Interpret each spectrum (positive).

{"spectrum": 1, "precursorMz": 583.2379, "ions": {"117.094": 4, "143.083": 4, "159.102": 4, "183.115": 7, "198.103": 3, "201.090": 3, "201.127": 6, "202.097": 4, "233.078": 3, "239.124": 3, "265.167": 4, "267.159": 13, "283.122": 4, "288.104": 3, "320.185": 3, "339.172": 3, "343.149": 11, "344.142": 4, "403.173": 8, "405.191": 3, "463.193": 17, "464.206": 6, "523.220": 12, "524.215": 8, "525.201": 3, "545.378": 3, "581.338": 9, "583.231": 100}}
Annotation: Neutral losses: C2H4O2 to 523.220, C6H12O6 to 403.173. No confident formula. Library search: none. tR 272 s.

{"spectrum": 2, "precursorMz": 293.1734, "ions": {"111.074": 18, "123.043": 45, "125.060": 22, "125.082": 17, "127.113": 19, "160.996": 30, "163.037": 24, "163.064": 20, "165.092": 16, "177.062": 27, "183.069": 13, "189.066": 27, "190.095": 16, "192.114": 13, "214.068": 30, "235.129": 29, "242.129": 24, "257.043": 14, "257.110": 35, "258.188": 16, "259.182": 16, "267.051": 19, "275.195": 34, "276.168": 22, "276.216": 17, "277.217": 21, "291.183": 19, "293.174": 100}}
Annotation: Tentative composition C17H25O4+. A better scan would help confirm this. Some main peaks are unassigned, so the spectrum may be mixed. tR 272 s.

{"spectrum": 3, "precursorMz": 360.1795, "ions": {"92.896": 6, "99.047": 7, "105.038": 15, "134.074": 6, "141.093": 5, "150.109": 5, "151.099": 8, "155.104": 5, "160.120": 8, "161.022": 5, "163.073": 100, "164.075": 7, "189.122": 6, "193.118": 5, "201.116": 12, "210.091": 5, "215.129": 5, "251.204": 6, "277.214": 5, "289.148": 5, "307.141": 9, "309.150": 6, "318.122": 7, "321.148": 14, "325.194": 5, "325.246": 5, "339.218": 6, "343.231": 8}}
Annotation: Tentative composition C20H26NO5+. Some main peaks are unassigned, so the spectrum may be mixed. tR 274 s.

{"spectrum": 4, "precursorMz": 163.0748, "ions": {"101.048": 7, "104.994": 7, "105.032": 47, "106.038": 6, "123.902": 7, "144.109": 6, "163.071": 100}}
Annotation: Formula candidates: C10H11O2+ (score 0.44, explains 35%). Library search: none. tR 275 s.

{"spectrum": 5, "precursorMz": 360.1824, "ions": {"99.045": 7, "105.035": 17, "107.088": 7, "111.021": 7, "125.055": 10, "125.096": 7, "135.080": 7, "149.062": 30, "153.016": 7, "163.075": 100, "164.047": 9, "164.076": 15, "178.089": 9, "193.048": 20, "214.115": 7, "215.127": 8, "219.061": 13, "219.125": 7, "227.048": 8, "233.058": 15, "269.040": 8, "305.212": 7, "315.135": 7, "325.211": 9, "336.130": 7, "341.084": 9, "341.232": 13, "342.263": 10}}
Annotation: Likely Di(propylene glycol) dibenzoate, CC(COCC(C)OC(=O)c1ccccc1)OC(=O)c1ccccc1 or a close isomer (C20H22O5, [M+NH4]+). A better scan would help confirm this. tR 275 s.
Chance of each structure for C20H22O5 [M+NH4]+: Di(propylene glycol) dibenzoate, CC(COCC(C)OC(=O)c1ccccc1)OC(=O)c1ccccc1, p=0.42 | 2-(2-benzoyloxypropoxy)propyl benzoate, CC(COC(=O)c1ccccc1)OCC(C)OC(=O)c1ccccc1, p=0.17 | 2-(1-benzoyloxypropan-2-yloxy)propyl benzoate, CC(COC(=O)c1ccccc1)OC(C)COC(=O)c1ccccc1, p=0.09 | 3-(3-benzoyloxypropoxy)propyl benzoate, O=C(OCCCOCCCOC(=O)c1ccccc1)c1ccccc1, p=0.07 | none of these, p=0.25
Assigned peaks: m/z 215.127 C11H19O4+ | m/z 193.048 C10H9O4+ | m/z 163.075 C10H11O2+ | m/z 135.080 C9H11O+ | m/z 125.096 C8H13O+ | m/z 105.035 C7H5O+ | m/z 99.045 C5H7O2+

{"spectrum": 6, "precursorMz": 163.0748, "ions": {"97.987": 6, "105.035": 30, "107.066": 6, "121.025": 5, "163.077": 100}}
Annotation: Tentative composition C10H11O2+. Possibly formed in the source. tR 276 s.

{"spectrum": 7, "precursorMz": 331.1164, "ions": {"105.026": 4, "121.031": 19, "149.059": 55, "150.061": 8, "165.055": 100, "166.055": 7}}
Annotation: C18H19O6+; most likely C18H18O6 as [M+H]+. No structure assigned. A better scan would help confirm this. tR 277 s.
Assigned peaks: m/z 165.055 C9H9O3+ | m/z 149.059 C9H9O2+

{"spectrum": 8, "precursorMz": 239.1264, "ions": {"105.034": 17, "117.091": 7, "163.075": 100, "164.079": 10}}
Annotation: C13H19O4+; most likely C13H18O4 as [M+H]+. No structure assigned. A better scan would help confirm this. tR 278 s.
Chance of each structure for C13H18O4 [M+H]+: 1-(2-hydroxypropoxy)propan-2-yl benzoate, CC(O)COCC(C)OC(=O)c1ccccc1, p=0.17 | 1-(1-hydroxypropan-2-yloxy)propan-2-yl benzoate, CC(CO)OCC(C)OC(=O)c1ccccc1, p=0.08 | 2-(2-hydroxypropoxy)propyl benzoate, CC(O)COC(C)COC(=O)c1ccccc1, p=0.08 | 3-(3-hydroxypropoxy)propyl benzoate, O=C(OCCCOCCCO)c1ccccc1, p=0.05 | 2-(1-hydroxypropan-2-yloxy)propyl benzoate, CC(CO)OC(C)COC(=O)c1ccccc1, p=0.04 | none of these, p=0.58
Assigned peaks: m/z 163.075 C10H11O2+ (loss of C3H8O2) | m/z 117.091 C6H13O2+ | m/z 105.034 C7H5O+

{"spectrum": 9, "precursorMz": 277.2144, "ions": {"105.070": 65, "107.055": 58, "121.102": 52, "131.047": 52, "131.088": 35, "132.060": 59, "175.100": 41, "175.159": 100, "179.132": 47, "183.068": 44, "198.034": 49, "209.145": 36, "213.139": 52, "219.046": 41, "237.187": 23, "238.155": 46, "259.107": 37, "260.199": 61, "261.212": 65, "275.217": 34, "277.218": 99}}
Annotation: Ion formula C18H29O2+; adduct and structure open. A better scan would help confirm this. Some main peaks are unassigned, so the spectrum may be mixed. tR 278 s.

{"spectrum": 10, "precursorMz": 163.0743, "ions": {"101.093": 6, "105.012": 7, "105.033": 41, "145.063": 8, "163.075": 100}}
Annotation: Tentative composition C10H11O2+. Possibly formed in the source. tR 279 s.
Assigned peaks: m/z 163.075 C10H11O2+ precursor | m/z 145.063 C10H9O+ (loss of H2O) | m/z 105.033 C7H5O+ (loss of C3H6O)

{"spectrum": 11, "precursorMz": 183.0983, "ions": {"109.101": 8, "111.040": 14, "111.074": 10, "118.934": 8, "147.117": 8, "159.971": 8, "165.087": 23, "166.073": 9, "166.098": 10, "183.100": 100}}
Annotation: Tentatively dacarbazine, CN(C)N=Nc1[nH]cnc1C(N)=O (C6H10N6O, [M+H]+). tR 279 s.
Chance of each structure for C6H10N6O [M+H]+: dacarbazine, CN(C)N=Nc1[nH]cnc1C(N)=O, p=0.53 | 2-N,2-N-dimethyl-5-nitrosopyrimidine-2,4,6-triamine, CN(C)c1nc(N)c(N=O)c(N)n1, p=0.04 | none of these, p=0.43
Assigned peaks: m/z 183.100 C6H11N6O+ precursor | m/z 166.073 C6H8N5O+ (loss of NH3) | m/z 165.087 C6H9N6+ (loss of H2O)

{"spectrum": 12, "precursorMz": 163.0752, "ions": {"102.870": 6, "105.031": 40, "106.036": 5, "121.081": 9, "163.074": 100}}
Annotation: Tentative composition C10H11O2+. Possibly formed in the source. tR 280 s.

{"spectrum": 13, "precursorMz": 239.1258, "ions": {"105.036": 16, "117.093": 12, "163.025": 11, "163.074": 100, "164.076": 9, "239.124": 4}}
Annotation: C13H19O4+; most likely C13H18O4 as [M+H]+. No structure assigned. Class: Benzene and substituted derivatives. A better scan would help confirm this. tR 282 s.
Chance of each structure for C13H18O4 [M+H]+: 1-(2-hydroxypropoxy)propan-2-yl benzoate, CC(O)COCC(C)OC(=O)c1ccccc1, p=0.17 | 1-(1-hydroxypropan-2-yloxy)propan-2-yl benzoate, CC(CO)OCC(C)OC(=O)c1ccccc1, p=0.08 | 2-(2-hydroxypropoxy)propyl benzoate, CC(O)COC(C)COC(=O)c1ccccc1, p=0.08 | 3-(3-hydroxypropoxy)propyl benzoate, O=C(OCCCOCCCO)c1ccccc1, p=0.05 | 2-(1-hydroxypropan-2-yloxy)propyl benzoate, CC(CO)OC(C)COC(=O)c1ccccc1, p=0.04 | none of these, p=0.58
Assigned peaks: m/z 163.074 C10H11O2+ (loss of C3H8O2)

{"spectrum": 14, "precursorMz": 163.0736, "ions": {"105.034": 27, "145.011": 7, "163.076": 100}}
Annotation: Ion formula C10H11O2+; adduct and structure open. A better scan would help confirm this. tR 282 s.
Chance of each structure: Allyl benzoate, C=CCOC(=O)c1ccccc1 as [M+H]+, p=0.16 | Benzoylacetone, CC(=O)CC(=O)c1ccccc1 as [M+H]+, p=0.14 | 3-hydroxypropyl benzoate, O=C(OCCCO)c1ccccc1 as [M+H-H2O]+, p=0.04 | none of these, p=0.66
Assigned peaks: m/z 163.076 C10H11O2+ precursor | m/z 105.034 C7H5O+ (loss of C3H6O)

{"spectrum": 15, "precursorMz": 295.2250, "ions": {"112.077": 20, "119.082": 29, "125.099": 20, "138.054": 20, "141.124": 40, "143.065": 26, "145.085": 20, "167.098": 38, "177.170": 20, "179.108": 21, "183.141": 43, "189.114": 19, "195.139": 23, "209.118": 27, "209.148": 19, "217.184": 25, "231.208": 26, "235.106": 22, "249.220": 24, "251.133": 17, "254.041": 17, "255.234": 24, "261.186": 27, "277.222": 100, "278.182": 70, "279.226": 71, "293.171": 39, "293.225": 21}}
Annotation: Neutral losses: CH2O2 to 249.220, CH2O2 + H2O to 231.208. No confident formula. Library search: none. tR 284 s.

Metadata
Organism or sample type: Homo sapiens
Mass spectrometer: maXis
Study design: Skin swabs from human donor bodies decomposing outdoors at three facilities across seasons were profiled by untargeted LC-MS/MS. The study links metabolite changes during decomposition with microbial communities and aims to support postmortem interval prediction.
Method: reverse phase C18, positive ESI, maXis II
Material: skin swab
Extract: 80% methanol
Clinical group: deceased
Treatment: decomposition of donor body outdoors
Title: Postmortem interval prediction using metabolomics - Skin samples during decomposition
